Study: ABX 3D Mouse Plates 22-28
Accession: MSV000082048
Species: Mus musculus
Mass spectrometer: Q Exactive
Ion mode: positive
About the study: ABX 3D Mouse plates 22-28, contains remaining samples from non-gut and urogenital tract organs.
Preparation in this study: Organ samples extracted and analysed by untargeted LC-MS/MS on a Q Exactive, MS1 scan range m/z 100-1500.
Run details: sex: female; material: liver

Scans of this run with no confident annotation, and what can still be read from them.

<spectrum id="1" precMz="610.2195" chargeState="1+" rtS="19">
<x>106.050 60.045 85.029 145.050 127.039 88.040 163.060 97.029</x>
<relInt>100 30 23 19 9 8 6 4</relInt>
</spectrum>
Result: Ranked ion formulas (unconfirmed): C21H40NO19+ 0.88. Under C21H40NO19+: main product ions: 163.060 C6H11O5+, 145.050 C6H9O4+, 127.039 C6H7O3+, 106.050 C3H8NO3+, 97.029 C5H5O2+, 88.040 C3H6NO2+, 85.029 C4H5O2+, 60.045 C2H6NO+.

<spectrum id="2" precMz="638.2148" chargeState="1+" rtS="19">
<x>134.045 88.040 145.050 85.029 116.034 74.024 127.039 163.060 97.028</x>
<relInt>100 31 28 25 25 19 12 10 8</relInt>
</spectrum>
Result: Low-mass fragments fit 163.060 C6H11O5+, 145.050 C6H9O4+, 127.039 C6H7O3+, 116.034 C4H6NO3+, 97.028 C5H5O2+, 88.040 C3H6NO2+, 85.029 C4H5O2+, 74.024 C2H4NO2+.

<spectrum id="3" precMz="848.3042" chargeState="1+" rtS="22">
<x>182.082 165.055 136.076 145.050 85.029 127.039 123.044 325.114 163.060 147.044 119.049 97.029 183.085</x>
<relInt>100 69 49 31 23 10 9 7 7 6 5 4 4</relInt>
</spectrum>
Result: Low-mass fragments fit 163.060 C6H11O5+, 145.050 C6H9O4+, 136.076 C8H10NO+, 127.039 C6H7O3+, 123.044 C7H7O2+, 85.029 C4H5O2+. Often a marker: 136.076 (tyrosine immonium); isomers are possible.

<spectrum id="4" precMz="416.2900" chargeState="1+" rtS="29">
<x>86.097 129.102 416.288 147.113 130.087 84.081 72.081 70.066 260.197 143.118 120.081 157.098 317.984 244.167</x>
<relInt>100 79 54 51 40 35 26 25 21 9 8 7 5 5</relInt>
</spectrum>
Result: Low-mass fragments fit 157.098 C7H13N2O2+, 147.113 C6H15N2O2+, 143.118 C7H15N2O+, 130.087 C6H12NO2+, 129.102 C6H13N2O+, 120.081 C8H10N+, 86.097 C5H12N+, 84.081 C5H10N+, 72.081 C4H10N+, 70.066 C4H8N+. Often a marker: 86.097 (leucine or isoleucine immonium), 84.081 (lysine or pipecolate immonium), 70.066 (proline immonium); isomers are possible. Ranked ion formulas (unconfirmed): C24H38N3O3+ 0.09.

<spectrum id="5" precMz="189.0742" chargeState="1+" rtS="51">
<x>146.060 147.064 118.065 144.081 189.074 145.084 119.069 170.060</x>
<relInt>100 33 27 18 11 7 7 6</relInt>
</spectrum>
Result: Not annotated.

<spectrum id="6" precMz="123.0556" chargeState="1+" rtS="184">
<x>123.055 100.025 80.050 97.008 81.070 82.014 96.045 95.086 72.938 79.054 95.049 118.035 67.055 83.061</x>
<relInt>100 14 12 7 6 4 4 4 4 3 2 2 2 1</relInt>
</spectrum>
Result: Best ion formula, uncertain: C6H7N2O+. The call may need more than this one scan.

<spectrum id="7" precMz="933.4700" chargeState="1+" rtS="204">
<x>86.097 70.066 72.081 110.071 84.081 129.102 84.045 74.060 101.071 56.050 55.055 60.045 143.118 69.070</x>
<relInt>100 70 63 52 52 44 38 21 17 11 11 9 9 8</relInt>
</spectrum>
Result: Low-mass fragments fit 143.118 C7H15N2O+, 129.102 C6H13N2O+, 110.071 C5H8N3+, 101.071 C4H9N2O+, 86.097 C5H12N+, 84.081 C5H10N+, 84.045 C4H6NO+, 74.060 C3H8NO+, 72.081 C4H10N+, 70.066 C4H8N+, 69.070 C5H9+, 60.045 C2H6NO+, 56.050 C3H6N+, 55.055 C4H7+. Often a marker: 110.071 (histidine immonium), 86.097 (leucine or isoleucine immonium), 84.081 (lysine or pipecolate immonium); isomers are possible.

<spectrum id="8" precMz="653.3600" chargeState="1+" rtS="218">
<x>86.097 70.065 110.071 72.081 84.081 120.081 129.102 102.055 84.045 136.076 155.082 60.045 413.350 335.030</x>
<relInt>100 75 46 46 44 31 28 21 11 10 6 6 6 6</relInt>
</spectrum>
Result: Low-mass fragments fit 155.082 C7H11N2O2+, 136.076 C8H10NO+, 129.102 C6H13N2O+, 120.081 C8H10N+, 110.071 C5H8N3+, 102.055 C4H8NO2+, 86.097 C5H12N+, 84.081 C5H10N+, 84.045 C4H6NO+, 72.081 C4H10N+, 70.065 C4H8N+, 60.045 C2H6NO+. Often a marker: 120.081 (phenylalanine immonium), 110.071 (histidine immonium), 86.097 (leucine or isoleucine immonium); isomers are possible.

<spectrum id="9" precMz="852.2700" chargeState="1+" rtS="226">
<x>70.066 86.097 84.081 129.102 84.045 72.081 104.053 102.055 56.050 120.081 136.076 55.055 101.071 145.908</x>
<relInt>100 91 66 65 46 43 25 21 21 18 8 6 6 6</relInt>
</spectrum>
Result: Low-mass fragments fit 136.076 C8H10NO+, 129.102 C6H13N2O+, 120.081 C8H10N+, 102.055 C4H8NO2+, 101.071 C4H9N2O+, 86.097 C5H12N+, 84.081 C5H10N+, 84.045 C4H6NO+, 72.081 C4H10N+, 70.066 C4H8N+, 56.050 C3H6N+. Often a marker: 120.081 (phenylalanine immonium), 86.097 (leucine or isoleucine immonium), 84.081 (lysine or pipecolate immonium); isomers are possible.

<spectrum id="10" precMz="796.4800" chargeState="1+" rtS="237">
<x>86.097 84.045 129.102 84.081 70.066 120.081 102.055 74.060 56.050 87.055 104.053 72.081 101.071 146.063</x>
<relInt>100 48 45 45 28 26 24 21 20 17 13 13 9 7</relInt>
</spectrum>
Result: Low-mass fragments fit 129.102 C6H13N2O+, 120.081 C8H10N+, 102.055 C4H8NO2+, 101.071 C4H9N2O+, 87.055 C3H7N2O+, 86.097 C5H12N+, 84.081 C5H10N+, 84.045 C4H6NO+, 74.060 C3H8NO+, 72.081 C4H10N+, 70.066 C4H8N+, 56.050 C3H6N+. Often a marker: 120.081 (phenylalanine immonium), 86.097 (leucine or isoleucine immonium), 84.081 (lysine or pipecolate immonium); isomers are possible.

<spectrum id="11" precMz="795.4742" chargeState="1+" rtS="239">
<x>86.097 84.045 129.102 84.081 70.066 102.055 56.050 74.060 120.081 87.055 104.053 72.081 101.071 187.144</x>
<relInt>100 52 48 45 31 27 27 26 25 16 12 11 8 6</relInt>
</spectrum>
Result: Low-mass fragments fit 129.102 C6H13N2O+, 120.081 C8H10N+, 102.055 C4H8NO2+, 101.071 C4H9N2O+, 87.055 C3H7N2O+, 86.097 C5H12N+, 84.081 C5H10N+, 84.045 C4H6NO+, 74.060 C3H8NO+, 72.081 C4H10N+, 70.066 C4H8N+, 56.050 C3H6N+. Often a marker: 120.081 (phenylalanine immonium), 86.097 (leucine or isoleucine immonium), 84.081 (lysine or pipecolate immonium); isomers are possible.

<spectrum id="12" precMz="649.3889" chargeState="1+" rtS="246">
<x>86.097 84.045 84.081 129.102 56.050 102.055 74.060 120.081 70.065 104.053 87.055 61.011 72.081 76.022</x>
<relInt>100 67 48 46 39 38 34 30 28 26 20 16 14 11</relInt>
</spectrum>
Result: Low-mass fragments fit 129.102 C6H13N2O+, 120.081 C8H10N+, 102.055 C4H8NO2+, 87.055 C3H7N2O+, 86.097 C5H12N+, 84.081 C5H10N+, 84.045 C4H6NO+, 74.060 C3H8NO+, 72.081 C4H10N+, 70.065 C4H8N+, 56.050 C3H6N+. Often a marker: 120.081 (phenylalanine immonium), 86.097 (leucine or isoleucine immonium), 84.081 (lysine or pipecolate immonium); isomers are possible. Ranked ion formulas (unconfirmed): C35H57N2O7S+ 0.32.

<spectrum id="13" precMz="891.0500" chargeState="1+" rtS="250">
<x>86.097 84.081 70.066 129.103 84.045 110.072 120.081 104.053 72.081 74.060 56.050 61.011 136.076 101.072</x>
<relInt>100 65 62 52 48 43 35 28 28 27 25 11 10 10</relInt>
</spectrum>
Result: Low-mass fragments fit 136.076 C8H10NO+, 129.103 C6H13N2O+, 120.081 C8H10N+, 110.072 C5H8N3+, 101.072 C4H9N2O+, 86.097 C5H12N+, 84.081 C5H10N+, 84.045 C4H6NO+, 74.060 C3H8NO+, 72.081 C4H10N+, 70.066 C4H8N+, 56.050 C3H6N+. Often a marker: 120.081 (phenylalanine immonium), 110.072 (histidine immonium), 86.097 (leucine or isoleucine immonium); isomers are possible.

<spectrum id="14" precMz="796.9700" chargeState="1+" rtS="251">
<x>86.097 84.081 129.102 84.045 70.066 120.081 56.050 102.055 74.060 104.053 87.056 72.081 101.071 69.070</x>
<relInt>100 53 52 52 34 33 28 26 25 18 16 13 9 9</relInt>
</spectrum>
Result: Low-mass fragments fit 129.102 C6H13N2O+, 120.081 C8H10N+, 102.055 C4H8NO2+, 101.071 C4H9N2O+, 87.056 C3H7N2O+, 86.097 C5H12N+, 84.081 C5H10N+, 84.045 C4H6NO+, 74.060 C3H8NO+, 72.081 C4H10N+, 70.066 C4H8N+, 69.070 C5H9+, 56.050 C3H6N+. Often a marker: 120.081 (phenylalanine immonium), 86.097 (leucine or isoleucine immonium), 84.081 (lysine or pipecolate immonium); isomers are possible.

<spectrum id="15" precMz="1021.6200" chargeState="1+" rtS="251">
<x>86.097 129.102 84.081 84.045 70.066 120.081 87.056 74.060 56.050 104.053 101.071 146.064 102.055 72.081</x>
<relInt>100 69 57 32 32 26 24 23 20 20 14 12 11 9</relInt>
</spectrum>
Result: Low-mass fragments fit 129.102 C6H13N2O+, 120.081 C8H10N+, 102.055 C4H8NO2+, 101.071 C4H9N2O+, 87.056 C3H7N2O+, 86.097 C5H12N+, 84.081 C5H10N+, 84.045 C4H6NO+, 74.060 C3H8NO+, 72.081 C4H10N+, 70.066 C4H8N+, 56.050 C3H6N+. Often a marker: 120.081 (phenylalanine immonium), 86.097 (leucine or isoleucine immonium), 84.081 (lysine or pipecolate immonium); isomers are possible.

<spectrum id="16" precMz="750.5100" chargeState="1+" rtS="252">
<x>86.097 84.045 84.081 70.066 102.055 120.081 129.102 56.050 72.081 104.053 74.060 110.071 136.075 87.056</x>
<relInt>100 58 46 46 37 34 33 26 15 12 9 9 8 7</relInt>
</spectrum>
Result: Low-mass fragments fit 129.102 C6H13N2O+, 120.081 C8H10N+, 110.071 C5H8N3+, 102.055 C4H8NO2+, 87.056 C3H7N2O+, 86.097 C5H12N+, 84.081 C5H10N+, 84.045 C4H6NO+, 74.060 C3H8NO+, 72.081 C4H10N+, 70.066 C4H8N+, 56.050 C3H6N+. Often a marker: 120.081 (phenylalanine immonium), 86.097 (leucine or isoleucine immonium), 84.081 (lysine or pipecolate immonium); isomers are possible. Ranked ion formulas (unconfirmed): C37H72N3O12+ 0.08.

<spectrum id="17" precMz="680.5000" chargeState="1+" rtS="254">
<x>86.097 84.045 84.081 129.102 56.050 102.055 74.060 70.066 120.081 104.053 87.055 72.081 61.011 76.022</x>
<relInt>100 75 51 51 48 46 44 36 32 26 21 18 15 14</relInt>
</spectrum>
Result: Low-mass fragments fit 129.102 C6H13N2O+, 120.081 C8H10N+, 102.055 C4H8NO2+, 87.055 C3H7N2O+, 86.097 C5H12N+, 84.081 C5H10N+, 84.045 C4H6NO+, 74.060 C3H8NO+, 72.081 C4H10N+, 70.066 C4H8N+, 56.050 C3H6N+. Often a marker: 120.081 (phenylalanine immonium), 86.097 (leucine or isoleucine immonium), 84.081 (lysine or pipecolate immonium); isomers are possible. Ranked ion formulas (unconfirmed): C41H66N3O5+ 0.13.

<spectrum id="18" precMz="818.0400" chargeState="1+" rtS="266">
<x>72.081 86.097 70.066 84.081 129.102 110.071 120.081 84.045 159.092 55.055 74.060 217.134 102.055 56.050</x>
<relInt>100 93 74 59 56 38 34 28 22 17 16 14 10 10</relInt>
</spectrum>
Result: Low-mass fragments fit 159.092 C10H11N2+, 129.102 C6H13N2O+, 120.081 C8H10N+, 110.071 C5H8N3+, 102.055 C4H8NO2+, 86.097 C5H12N+, 84.081 C5H10N+, 84.045 C4H6NO+, 74.060 C3H8NO+, 72.081 C4H10N+, 70.066 C4H8N+, 56.050 C3H6N+, 55.055 C4H7+. Often a marker: 159.092 (tryptophan immonium), 120.081 (phenylalanine immonium), 110.071 (histidine immonium); isomers are possible.

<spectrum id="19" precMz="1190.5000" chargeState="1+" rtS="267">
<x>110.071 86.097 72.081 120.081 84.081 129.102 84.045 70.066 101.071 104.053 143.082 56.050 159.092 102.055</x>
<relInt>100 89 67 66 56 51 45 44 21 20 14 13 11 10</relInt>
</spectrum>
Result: Low-mass fragments fit 159.092 C10H11N2+, 143.082 C6H11N2O2+, 129.102 C6H13N2O+, 120.081 C8H10N+, 110.071 C5H8N3+, 102.055 C4H8NO2+, 101.071 C4H9N2O+, 86.097 C5H12N+, 84.081 C5H10N+, 84.045 C4H6NO+, 72.081 C4H10N+, 70.066 C4H8N+, 56.050 C3H6N+. Often a marker: 120.081 (phenylalanine immonium), 110.071 (histidine immonium), 86.097 (leucine or isoleucine immonium); isomers are possible.

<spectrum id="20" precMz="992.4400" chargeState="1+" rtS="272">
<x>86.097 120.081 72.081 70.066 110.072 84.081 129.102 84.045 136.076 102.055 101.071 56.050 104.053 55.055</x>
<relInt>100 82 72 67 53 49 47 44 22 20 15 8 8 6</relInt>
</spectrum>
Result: Low-mass fragments fit 136.076 C8H10NO+, 129.102 C6H13N2O+, 120.081 C8H10N+, 110.072 C5H8N3+, 102.055 C4H8NO2+, 101.071 C4H9N2O+, 86.097 C5H12N+, 84.081 C5H10N+, 84.045 C4H6NO+, 72.081 C4H10N+, 70.066 C4H8N+, 56.050 C3H6N+, 55.055 C4H7+. Often a marker: 136.076 (tyrosine immonium), 120.081 (phenylalanine immonium), 110.072 (histidine immonium); isomers are possible.

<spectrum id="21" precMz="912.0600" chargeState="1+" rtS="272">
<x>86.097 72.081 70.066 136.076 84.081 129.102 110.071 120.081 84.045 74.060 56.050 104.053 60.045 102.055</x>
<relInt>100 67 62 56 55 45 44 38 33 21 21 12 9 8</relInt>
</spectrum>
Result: Low-mass fragments fit 136.076 C8H10NO+, 129.102 C6H13N2O+, 120.081 C8H10N+, 110.071 C5H8N3+, 102.055 C4H8NO2+, 86.097 C5H12N+, 84.081 C5H10N+, 84.045 C4H6NO+, 74.060 C3H8NO+, 72.081 C4H10N+, 70.066 C4H8N+, 60.045 C2H6NO+, 56.050 C3H6N+. Often a marker: 136.076 (tyrosine immonium), 120.081 (phenylalanine immonium), 110.071 (histidine immonium); isomers are possible.

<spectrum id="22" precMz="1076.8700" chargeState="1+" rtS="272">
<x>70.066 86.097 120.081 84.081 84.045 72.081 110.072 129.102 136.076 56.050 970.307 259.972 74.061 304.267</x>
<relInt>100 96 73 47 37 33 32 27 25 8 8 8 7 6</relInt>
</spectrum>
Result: Low-mass fragments fit 136.076 C8H10NO+, 129.102 C6H13N2O+, 120.081 C8H10N+, 110.072 C5H8N3+, 86.097 C5H12N+, 84.081 C5H10N+, 84.045 C4H6NO+, 74.061 C3H8NO+, 72.081 C4H10N+, 70.066 C4H8N+. Often a marker: 136.076 (tyrosine immonium), 120.081 (phenylalanine immonium), 110.072 (histidine immonium); isomers are possible.

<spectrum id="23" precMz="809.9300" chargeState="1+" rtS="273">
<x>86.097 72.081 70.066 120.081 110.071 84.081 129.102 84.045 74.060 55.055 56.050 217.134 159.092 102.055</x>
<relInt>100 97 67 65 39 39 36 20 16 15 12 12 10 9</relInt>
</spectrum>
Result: Low-mass fragments fit 159.092 C10H11N2+, 129.102 C6H13N2O+, 120.081 C8H10N+, 110.071 C5H8N3+, 102.055 C4H8NO2+, 86.097 C5H12N+, 84.081 C5H10N+, 84.045 C4H6NO+, 74.060 C3H8NO+, 72.081 C4H10N+, 70.066 C4H8N+, 56.050 C3H6N+, 55.055 C4H7+. Often a marker: 120.081 (phenylalanine immonium), 110.071 (histidine immonium), 86.097 (leucine or isoleucine immonium); isomers are possible.

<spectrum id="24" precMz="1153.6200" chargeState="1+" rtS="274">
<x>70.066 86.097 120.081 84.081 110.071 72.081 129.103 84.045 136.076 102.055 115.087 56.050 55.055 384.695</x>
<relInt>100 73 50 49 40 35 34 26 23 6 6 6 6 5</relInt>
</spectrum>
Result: Low-mass fragments fit 136.076 C8H10NO+, 129.103 C6H13N2O+, 120.081 C8H10N+, 115.087 C5H11N2O+, 110.071 C5H8N3+, 102.055 C4H8NO2+, 86.097 C5H12N+, 84.081 C5H10N+, 84.045 C4H6NO+, 72.081 C4H10N+, 70.066 C4H8N+, 56.050 C3H6N+, 55.055 C4H7+. Often a marker: 136.076 (tyrosine immonium), 120.081 (phenylalanine immonium), 110.071 (histidine immonium); isomers are possible.

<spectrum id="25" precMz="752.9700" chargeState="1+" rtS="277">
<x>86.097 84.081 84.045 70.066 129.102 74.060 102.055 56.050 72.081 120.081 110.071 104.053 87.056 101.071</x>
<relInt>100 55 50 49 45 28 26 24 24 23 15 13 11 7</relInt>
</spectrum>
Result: Low-mass fragments fit 129.102 C6H13N2O+, 120.081 C8H10N+, 110.071 C5H8N3+, 102.055 C4H8NO2+, 101.071 C4H9N2O+, 87.056 C3H7N2O+, 86.097 C5H12N+, 84.081 C5H10N+, 84.045 C4H6NO+, 74.060 C3H8NO+, 72.081 C4H10N+, 70.066 C4H8N+, 56.050 C3H6N+. Often a marker: 120.081 (phenylalanine immonium), 110.071 (histidine immonium), 86.097 (leucine or isoleucine immonium); isomers are possible.

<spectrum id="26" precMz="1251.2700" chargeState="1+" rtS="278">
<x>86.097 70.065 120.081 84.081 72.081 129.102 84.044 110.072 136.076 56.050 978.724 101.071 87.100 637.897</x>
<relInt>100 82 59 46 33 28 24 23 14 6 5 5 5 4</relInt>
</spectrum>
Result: Low-mass fragments fit 136.076 C8H10NO+, 129.102 C6H13N2O+, 120.081 C8H10N+, 110.072 C5H8N3+, 86.097 C5H12N+, 84.081 C5H10N+, 84.044 C4H6NO+, 72.081 C4H10N+, 70.065 C4H8N+, 56.050 C3H6N+. Often a marker: 120.081 (phenylalanine immonium), 110.072 (histidine immonium), 86.097 (leucine or isoleucine immonium); isomers are possible.

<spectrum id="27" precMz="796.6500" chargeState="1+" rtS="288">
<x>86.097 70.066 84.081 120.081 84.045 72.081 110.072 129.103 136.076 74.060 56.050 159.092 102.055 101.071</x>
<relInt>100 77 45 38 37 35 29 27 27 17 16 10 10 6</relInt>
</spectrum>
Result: Low-mass fragments fit 159.092 C10H11N2+, 136.076 C8H10NO+, 129.103 C6H13N2O+, 120.081 C8H10N+, 110.072 C5H8N3+, 102.055 C4H8NO2+, 101.071 C4H9N2O+, 86.097 C5H12N+, 84.081 C5H10N+, 84.045 C4H6NO+, 74.060 C3H8NO+, 72.081 C4H10N+, 70.066 C4H8N+, 56.050 C3H6N+. Often a marker: 136.076 (tyrosine immonium), 120.081 (phenylalanine immonium), 110.072 (histidine immonium); isomers are possible.
